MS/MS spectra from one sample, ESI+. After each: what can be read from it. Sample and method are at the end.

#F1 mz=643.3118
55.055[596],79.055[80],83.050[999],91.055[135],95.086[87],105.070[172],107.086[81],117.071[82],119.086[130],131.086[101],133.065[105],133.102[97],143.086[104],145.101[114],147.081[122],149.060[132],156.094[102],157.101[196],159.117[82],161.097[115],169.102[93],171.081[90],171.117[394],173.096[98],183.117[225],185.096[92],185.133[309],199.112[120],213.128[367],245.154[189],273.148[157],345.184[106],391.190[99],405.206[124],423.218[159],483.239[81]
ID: Ion C35H47O11+, likely [M+H]+ of C35H46O11; structure open. (p = 0.82). Energy setting: 27.5.
Peak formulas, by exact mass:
55.055 C4H7+
79.055 C6H7+
83.050 C5H7O+
91.055 C7H7+
95.086 C7H11+
105.070 C8H9+
107.086 C8H11+
117.071 C9H9+
119.086 C9H11+
131.086 C10H11+
133.065 C9H9O+
133.102 C10H13+
143.086 C11H11+
145.101 C11H13+
147.081 C10H11O+
149.060 C9H9O2+
156.094 C12H12+•
157.101 C12H13+
159.117 C12H15+
161.097 C11H13O+
169.102 C13H13+
171.081 C12H11O+
171.117 C13H15+
173.096 C12H13O+
183.117 C14H15+
185.096 C13H13O+
185.133 C14H17+
199.112 C14H15O+
213.128 C15H17O+
245.154 C16H21O2+
391.190 C25H27O4+
405.206 C26H29O4+
423.218 C26H31O5+
483.239 C28H35O7+

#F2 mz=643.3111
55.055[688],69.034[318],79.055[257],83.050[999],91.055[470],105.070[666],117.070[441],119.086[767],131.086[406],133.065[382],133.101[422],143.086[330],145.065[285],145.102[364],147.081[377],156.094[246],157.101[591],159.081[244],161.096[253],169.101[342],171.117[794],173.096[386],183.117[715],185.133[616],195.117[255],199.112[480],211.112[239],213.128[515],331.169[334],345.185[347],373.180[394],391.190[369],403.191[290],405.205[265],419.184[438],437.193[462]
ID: Ion C35H47O11+, likely [M+H]+ of C35H46O11; structure open. (p = 0.82). Energy setting: 27.5.
Peak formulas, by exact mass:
55.055 C4H7+
69.034 C4H5O+
79.055 C6H7+
83.050 C5H7O+
91.055 C7H7+
105.070 C8H9+
117.070 C9H9+
119.086 C9H11+
131.086 C10H11+
133.065 C9H9O+
133.101 C10H13+
143.086 C11H11+
145.065 C10H9O+
145.102 C11H13+
147.081 C10H11O+
156.094 C12H12+•
157.101 C12H13+
159.081 C11H11O+
161.096 C11H13O+
169.101 C13H13+
171.117 C13H15+
173.096 C12H13O+
183.117 C14H15+
185.133 C14H17+
195.117 C15H15+
199.112 C14H15O+
211.112 C15H15O+
213.128 C15H17O+
345.185 C24H25O2+
373.180 C25H25O3+
403.191 C26H27O4+

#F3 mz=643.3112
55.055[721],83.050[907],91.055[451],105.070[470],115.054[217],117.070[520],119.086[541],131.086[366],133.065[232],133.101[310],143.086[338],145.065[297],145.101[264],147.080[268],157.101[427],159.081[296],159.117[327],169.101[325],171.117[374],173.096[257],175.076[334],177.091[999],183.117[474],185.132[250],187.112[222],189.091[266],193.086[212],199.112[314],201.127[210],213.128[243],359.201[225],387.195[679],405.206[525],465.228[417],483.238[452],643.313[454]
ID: Ion C35H47O11+, likely [M+H]+ of C35H46O11; structure open. (p = 0.79). Energy setting: 27.5.
Peak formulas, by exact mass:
55.055 C4H7+
83.050 C5H7O+
91.055 C7H7+
105.070 C8H9+
115.054 C9H7+
117.070 C9H9+
119.086 C9H11+
131.086 C10H11+
133.065 C9H9O+
133.101 C10H13+
143.086 C11H11+
145.065 C10H9O+
145.101 C11H13+
147.080 C10H11O+
157.101 C12H13+
159.081 C11H11O+
159.117 C12H15+
169.101 C13H13+
171.117 C13H15+
173.096 C12H13O+
175.076 C11H11O2+
177.091 C11H13O2+
183.117 C14H15+
185.132 C14H17+
187.112 C13H15O+
189.091 C12H13O2+
193.086 C11H13O3+
199.112 C14H15O+
201.127 C14H17O+
213.128 C15H17O+
359.201 C25H27O2+
387.195 C26H27O3+
405.206 C26H29O4+
465.228 C28H33O6+
483.238 C28H35O7+
643.313 C35H47O11+ precursor

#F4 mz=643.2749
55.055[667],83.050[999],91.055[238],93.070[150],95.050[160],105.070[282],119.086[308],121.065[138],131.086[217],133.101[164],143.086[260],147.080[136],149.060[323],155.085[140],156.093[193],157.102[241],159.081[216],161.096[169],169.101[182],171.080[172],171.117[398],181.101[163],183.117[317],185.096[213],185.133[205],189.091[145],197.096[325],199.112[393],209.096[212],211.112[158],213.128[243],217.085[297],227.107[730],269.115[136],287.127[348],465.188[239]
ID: Ion formula probably C34H43O12+. (p = 0.84). Energy setting: 27.5.
Peak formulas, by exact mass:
55.055 C4H7+
83.050 C5H7O+
91.055 C7H7+
93.070 C7H9+
95.050 C6H7O+
105.070 C8H9+
119.086 C9H11+
121.065 C8H9O+
131.086 C10H11+
133.101 C10H13+
143.086 C11H11+
147.080 C10H11O+
149.060 C9H9O2+
155.085 C12H11+
156.093 C12H12+•
157.102 C12H13+
159.081 C11H11O+
161.096 C11H13O+
169.101 C13H13+
171.080 C12H11O+
171.117 C13H15+
181.101 C14H13+
183.117 C14H15+
185.096 C13H13O+
185.133 C14H17+
189.091 C12H13O2+
197.096 C14H13O+
199.112 C14H15O+
209.096 C15H13O+
211.112 C15H15O+
213.128 C15H17O+
227.107 C15H15O2+

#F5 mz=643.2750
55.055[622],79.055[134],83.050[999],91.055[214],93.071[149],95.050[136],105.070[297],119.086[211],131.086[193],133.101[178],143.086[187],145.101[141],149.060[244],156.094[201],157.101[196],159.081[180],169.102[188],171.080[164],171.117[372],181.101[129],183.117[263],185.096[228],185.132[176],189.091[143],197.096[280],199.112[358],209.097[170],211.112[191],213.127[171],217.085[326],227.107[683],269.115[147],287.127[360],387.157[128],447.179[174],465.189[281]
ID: Ion formula probably C34H43O12+. (p = 0.81). Energy setting: 27.5.
Peak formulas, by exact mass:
55.055 C4H7+
79.055 C6H7+
83.050 C5H7O+
91.055 C7H7+
93.071 C7H9+
95.050 C6H7O+
105.070 C8H9+
119.086 C9H11+
131.086 C10H11+
133.101 C10H13+
143.086 C11H11+
145.101 C11H13+
149.060 C9H9O2+
156.094 C12H12+•
157.101 C12H13+
159.081 C11H11O+
169.102 C13H13+
171.080 C12H11O+
171.117 C13H15+
181.101 C14H13+
183.117 C14H15+
185.096 C13H13O+
185.132 C14H17+
189.091 C12H13O2+
197.096 C14H13O+
199.112 C14H15O+
209.097 C15H13O+
211.112 C15H15O+
213.127 C15H17O+
227.107 C15H15O2+

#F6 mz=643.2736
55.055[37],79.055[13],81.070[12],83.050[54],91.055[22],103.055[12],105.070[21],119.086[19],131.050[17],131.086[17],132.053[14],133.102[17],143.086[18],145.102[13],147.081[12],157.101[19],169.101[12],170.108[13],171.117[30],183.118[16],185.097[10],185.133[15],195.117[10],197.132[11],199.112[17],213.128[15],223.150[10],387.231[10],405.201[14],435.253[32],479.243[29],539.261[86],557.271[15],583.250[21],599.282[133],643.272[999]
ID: Ion C32H44NaO12+, likely [M+Na]+ of C32H44O12; structure open. (p = 0.92). Energy setting: 27.5.
Peak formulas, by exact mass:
55.055 C4H7+
79.055 C6H7+
81.070 C6H9+
83.050 C5H7O+
91.055 C7H7+
103.055 C8H7+
105.070 C8H9+
119.086 C9H11+
131.050 C9H7O+
131.086 C10H11+
133.102 C10H13+
143.086 C11H11+
145.102 C11H13+
147.081 C10H11O+
157.101 C12H13+
171.117 C13H15+
183.118 C14H15+
185.097 C13H13O+
185.133 C14H17+
195.117 C15H15+
197.132 C15H17+
199.112 C14H15O+
213.128 C15H17O+
387.231 C25H32NaO2+
643.272 C32H44NaO12+ precursor

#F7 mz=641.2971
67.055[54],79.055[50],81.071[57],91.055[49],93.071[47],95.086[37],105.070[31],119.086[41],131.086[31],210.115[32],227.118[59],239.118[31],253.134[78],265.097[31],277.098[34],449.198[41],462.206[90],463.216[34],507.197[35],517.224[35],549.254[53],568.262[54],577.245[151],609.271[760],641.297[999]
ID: Ion C36H41N4O7+, likely [M+H]+ of C36H40N4O7; structure open. (p = 0.82). Energy setting: 27.5.
Peak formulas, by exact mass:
67.055 C5H7+
79.055 C6H7+
81.071 C6H9+
91.055 C7H7+
93.071 C7H9+
95.086 C7H11+
105.070 C8H9+
119.086 C9H11+
131.086 C10H11+
227.118 C14H15N2O+
239.118 C15H15N2O+
253.134 C16H17N2O+
265.097 C16H13N2O2+
277.098 C17H13N2O2+
517.224 C31H33O7+
577.245 C34H33N4O5+ (C2H8O2 lost)
609.271 C35H37N4O6+ (CH4O lost)
641.297 C36H41N4O7+ precursor
Chance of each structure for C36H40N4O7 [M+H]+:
C=CC1=C(C)C(=CC2=NC(=C3c4[nH]c(Cc5[nH]c(C=O)c(C)c5CC)c(C)c4C(=O)C3C(=O)OC)C(CCC(=O)OC)C2C)NC1=O: 0.38
COC(=O)CCc1c2[nH]c(c1C)C=C1NC(=O)C(=C1C)C=CCC(OC)C1=C(C)C(=NC1=O)C=c1[nH]c(c(CCC(=O)OC)c1C)=C2: 0.08
CCC1=C(C)C(=O)N=C1C=c1[nH]c(=Cc2c(CCC(=O)OC)c(C)c3cc4n(c(=O)n23)C(=O)C(C)=C4CC)c(CCC(=O)OC)c1C: 0.06
none of these: 0.48

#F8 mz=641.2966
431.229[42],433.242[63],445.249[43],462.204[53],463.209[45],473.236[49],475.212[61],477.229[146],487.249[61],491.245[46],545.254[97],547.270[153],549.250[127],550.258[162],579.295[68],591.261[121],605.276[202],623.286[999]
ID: Ion C36H41N4O7+, likely [M+H]+ of C36H40N4O7; structure open. Likely class: Tetrapyrroles and derivatives. (p = 0.86). Energy setting: 27.5.
Peak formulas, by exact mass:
431.229 C22H31N4O5+
445.249 C28H33N2O3+
462.204 C26H28N3O5+
475.212 C29H31O6+
549.250 C33H33N4O4+ (C3H8O3 lost)
550.258 C30H36N3O7+ (C6H5N lost)
591.261 C35H35N4O5+ (CH6O2 lost)
605.276 C36H37N4O5+ (2 H2O lost)
623.286 C36H39N4O6+ (H2O lost)

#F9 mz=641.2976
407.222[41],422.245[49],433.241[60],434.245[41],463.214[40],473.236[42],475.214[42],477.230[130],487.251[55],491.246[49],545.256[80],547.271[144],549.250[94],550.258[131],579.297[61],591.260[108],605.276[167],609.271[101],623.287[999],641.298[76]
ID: Ion C36H41N4O7+, likely [M+H]+ of C36H40N4O7; structure open. Likely class: Tetrapyrroles and derivatives. (p = 0.87). Energy setting: 27.5.
Peak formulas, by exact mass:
407.222 C26H31O4+
422.245 C25H32N3O3+
434.245 C26H32N3O3+
473.236 C31H29N4O+
491.246 C31H31N4O2+
549.250 C33H33N4O4+ (C3H8O3 lost)
550.258 C30H36N3O7+ (C6H5N lost)
579.297 C35H39N4O4+ (CH2O3 lost)
591.260 C35H35N4O5+ (CH6O2 lost)
605.276 C36H37N4O5+ (2 H2O lost)
609.271 C35H37N4O6+ (CH4O lost)
623.287 C36H39N4O6+ (H2O lost)
641.298 C36H41N4O7+ precursor

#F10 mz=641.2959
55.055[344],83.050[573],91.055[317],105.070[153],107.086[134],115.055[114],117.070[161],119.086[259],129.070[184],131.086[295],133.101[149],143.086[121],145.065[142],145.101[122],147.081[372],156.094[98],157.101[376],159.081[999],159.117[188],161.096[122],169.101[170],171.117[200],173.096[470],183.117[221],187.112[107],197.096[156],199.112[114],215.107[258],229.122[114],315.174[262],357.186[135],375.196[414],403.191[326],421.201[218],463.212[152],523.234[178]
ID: Ion formula probably C35H45O11+. (p = 0.84). Energy setting: 27.5.
Peak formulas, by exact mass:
55.055 C4H7+
83.050 C5H7O+
91.055 C7H7+
105.070 C8H9+
107.086 C8H11+
115.055 C9H7+
117.070 C9H9+
119.086 C9H11+
129.070 C10H9+
131.086 C10H11+
133.101 C10H13+
143.086 C11H11+
145.065 C10H9O+
145.101 C11H13+
147.081 C10H11O+
157.101 C12H13+
159.081 C11H11O+
159.117 C12H15+
161.096 C11H13O+
169.101 C13H13+
171.117 C13H15+
173.096 C12H13O+
183.117 C14H15+
187.112 C13H15O+
197.096 C14H13O+
199.112 C14H15O+
215.107 C14H15O2+
357.186 C25H25O2+
375.196 C25H27O3+
403.191 C26H27O4+
421.201 C26H29O5+
463.212 C28H31O6+
523.234 C30H35O8+

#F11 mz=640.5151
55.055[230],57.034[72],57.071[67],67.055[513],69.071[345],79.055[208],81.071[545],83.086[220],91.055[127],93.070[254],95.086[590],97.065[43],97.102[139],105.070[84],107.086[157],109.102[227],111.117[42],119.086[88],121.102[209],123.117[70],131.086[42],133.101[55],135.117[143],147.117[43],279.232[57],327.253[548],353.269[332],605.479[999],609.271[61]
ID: Ion formula probably C37H70NO7+. Energy setting: 27.5.
Peak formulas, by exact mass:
55.055 C4H7+
57.034 C3H5O+
57.071 C4H9+
67.055 C5H7+
69.071 C5H9+
79.055 C6H7+
81.071 C6H9+
83.086 C6H11+
91.055 C7H7+
93.070 C7H9+
95.086 C7H11+
97.065 C6H9O+
97.102 C7H13+
105.070 C8H9+
107.086 C8H11+
109.102 C8H13+
111.117 C8H15+
119.086 C9H11+
121.102 C9H13+
123.117 C9H15+
131.086 C10H11+
133.101 C10H13+
135.117 C10H15+
147.117 C11H15+
279.232 C18H31O2+
327.253 C19H35O4+
353.269 C21H37O4+
605.479 C37H65O6+ (H2O + NH3 lost)

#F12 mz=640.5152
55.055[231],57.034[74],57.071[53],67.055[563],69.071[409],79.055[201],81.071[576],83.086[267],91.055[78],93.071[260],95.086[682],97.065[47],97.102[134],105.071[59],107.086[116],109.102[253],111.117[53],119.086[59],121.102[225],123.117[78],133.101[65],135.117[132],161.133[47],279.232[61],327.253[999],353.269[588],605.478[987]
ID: Ion formula probably C37H70NO7+. Energy setting: 27.5.
Peak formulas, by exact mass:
55.055 C4H7+
57.034 C3H5O+
57.071 C4H9+
67.055 C5H7+
69.071 C5H9+
79.055 C6H7+
81.071 C6H9+
83.086 C6H11+
91.055 C7H7+
93.071 C7H9+
95.086 C7H11+
97.065 C6H9O+
97.102 C7H13+
105.071 C8H9+
107.086 C8H11+
109.102 C8H13+
111.117 C8H15+
119.086 C9H11+
121.102 C9H13+
123.117 C9H15+
133.101 C10H13+
135.117 C10H15+
161.133 C12H17+
279.232 C18H31O2+
327.253 C19H35O4+
353.269 C21H37O4+
605.478 C37H65O6+ (H2O + NH3 lost)

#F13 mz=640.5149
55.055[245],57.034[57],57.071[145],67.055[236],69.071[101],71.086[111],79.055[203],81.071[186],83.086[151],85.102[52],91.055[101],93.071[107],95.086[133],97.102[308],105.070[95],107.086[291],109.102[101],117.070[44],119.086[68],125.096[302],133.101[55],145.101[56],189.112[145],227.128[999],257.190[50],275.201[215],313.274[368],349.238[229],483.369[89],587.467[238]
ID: Ion formula probably C37H70NO7+. Energy setting: 27.5.
Peak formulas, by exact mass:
55.055 C4H7+
57.034 C3H5O+
57.071 C4H9+
67.055 C5H7+
69.071 C5H9+
71.086 C5H11+
79.055 C6H7+
81.071 C6H9+
83.086 C6H11+
85.102 C6H13+
91.055 C7H7+
93.071 C7H9+
95.086 C7H11+
97.102 C7H13+
105.070 C8H9+
107.086 C8H11+
109.102 C8H13+
117.070 C9H9+
119.086 C9H11+
125.096 C8H13O+
133.101 C10H13+
145.101 C11H13+
189.112 C9H17O4+
227.128 C12H19O4+
257.190 C18H25O+
275.201 C18H27O2+
313.274 C19H37O3+
349.238 C21H33O4+
483.369 C28H51O6+
587.467 C37H63O5+ (2 H2O + NH3 lost)

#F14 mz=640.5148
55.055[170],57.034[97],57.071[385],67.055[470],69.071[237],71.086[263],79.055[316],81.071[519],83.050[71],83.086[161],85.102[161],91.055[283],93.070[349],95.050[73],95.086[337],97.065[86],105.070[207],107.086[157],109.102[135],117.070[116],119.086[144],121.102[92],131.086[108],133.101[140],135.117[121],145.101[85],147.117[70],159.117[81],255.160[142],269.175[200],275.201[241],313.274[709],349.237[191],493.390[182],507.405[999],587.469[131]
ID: Ion C37H70NO7+, likely [M+NH4]+ of C37H66O7; structure open. (p = 0.74). Energy setting: 27.5.
Peak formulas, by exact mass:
55.055 C4H7+
57.034 C3H5O+
57.071 C4H9+
67.055 C5H7+
69.071 C5H9+
71.086 C5H11+
79.055 C6H7+
81.071 C6H9+
83.050 C5H7O+
83.086 C6H11+
85.102 C6H13+
91.055 C7H7+
93.070 C7H9+
95.050 C6H7O+
95.086 C7H11+
97.065 C6H9O+
105.070 C8H9+
107.086 C8H11+
109.102 C8H13+
117.070 C9H9+
119.086 C9H11+
121.102 C9H13+
131.086 C10H11+
133.101 C10H13+
135.117 C10H15+
145.101 C11H13+
147.117 C11H15+
159.117 C12H15+
255.160 C14H23O4+
269.175 C15H25O4+
275.201 C18H27O2+
313.274 C19H37O3+
349.237 C21H33O4+
493.390 C30H53O5+
507.405 C31H55O5+
587.469 C37H63O5+ (2 H2O + NH3 lost)

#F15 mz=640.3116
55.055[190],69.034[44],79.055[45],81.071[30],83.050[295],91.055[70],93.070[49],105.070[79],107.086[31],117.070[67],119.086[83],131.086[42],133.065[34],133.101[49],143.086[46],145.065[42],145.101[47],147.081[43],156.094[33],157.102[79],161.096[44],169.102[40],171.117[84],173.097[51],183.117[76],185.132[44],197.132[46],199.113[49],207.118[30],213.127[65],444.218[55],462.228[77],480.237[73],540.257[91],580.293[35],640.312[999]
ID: Ion formula probably C35H46NO10+. (p = 0.60). Energy setting: 27.5.
Peak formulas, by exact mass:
55.055 C4H7+
69.034 C4H5O+
79.055 C6H7+
81.071 C6H9+
83.050 C5H7O+
91.055 C7H7+
93.070 C7H9+
105.070 C8H9+
107.086 C8H11+
117.070 C9H9+
119.086 C9H11+
131.086 C10H11+
133.065 C9H9O+
133.101 C10H13+
143.086 C11H11+
145.065 C10H9O+
145.101 C11H13+
147.081 C10H11O+
156.094 C12H12+•
157.102 C12H13+
161.096 C11H13O+
169.102 C13H13+
171.117 C13H15+
173.097 C12H13O+
183.117 C14H15+
197.132 C15H17+
199.113 C14H15O+
207.118 C16H15+
213.127 C15H17O+
444.218 C28H30NO4+
462.228 C28H32NO5+
480.237 C25H36O9+•
580.293 C33H42NO8+ (C2H4O2 lost)
640.312 C35H46NO10+ precursor

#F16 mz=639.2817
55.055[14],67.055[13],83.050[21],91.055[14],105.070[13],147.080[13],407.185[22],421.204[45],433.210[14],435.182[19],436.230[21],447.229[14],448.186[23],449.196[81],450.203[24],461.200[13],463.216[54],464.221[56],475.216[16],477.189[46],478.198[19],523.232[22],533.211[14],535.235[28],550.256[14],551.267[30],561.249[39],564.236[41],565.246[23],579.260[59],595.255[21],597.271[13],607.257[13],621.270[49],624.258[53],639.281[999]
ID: Ion C36H39N4O7+, likely [M+H]+ of C36H38N4O7; structure open. Likely class: Tetrapyrroles and derivatives. (p = 0.80). Energy setting: 27.5.
Peak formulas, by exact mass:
55.055 C4H7+
67.055 C5H7+
83.050 C5H7O+
91.055 C7H7+
105.070 C8H9+
147.080 C10H11O+
407.185 C23H25N3O4+•
421.204 C27H25N4O+
433.210 C21H29N4O6+
436.230 C30H30NO2+
447.229 C27H31N2O4+
449.196 C27H29O6+
450.203 C25H28N3O5+
463.216 C31H29NO3+•
475.216 C32H29NO3+•
478.198 C26H28N3O6+
523.232 C28H33N3O7+•
535.235 C32H31N4O4+
550.256 C30H36N3O7+ (C6H3N lost)
551.267 C33H35N4O4+ (C3H4O3 lost)
561.249 C31H35N3O7+•
565.246 C33H33N4O5+ (C3H6O2 lost)
579.260 C34H35N4O5+ (C2H4O2 lost)
595.255 C34H35N4O6+ (C2H4O lost)
597.271 C34H37N4O6+ (C2H2O lost)
607.257 C35H35N4O6+ (CH4O lost)
624.258 C35H36N4O7+•
639.281 C36H39N4O7+ precursor

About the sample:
Organism listed for the study: Melia azedarach
Acquired on: Q Exactive
Project: Reference metabolome of Melia azedarach, several tissues, redundant spectra removed
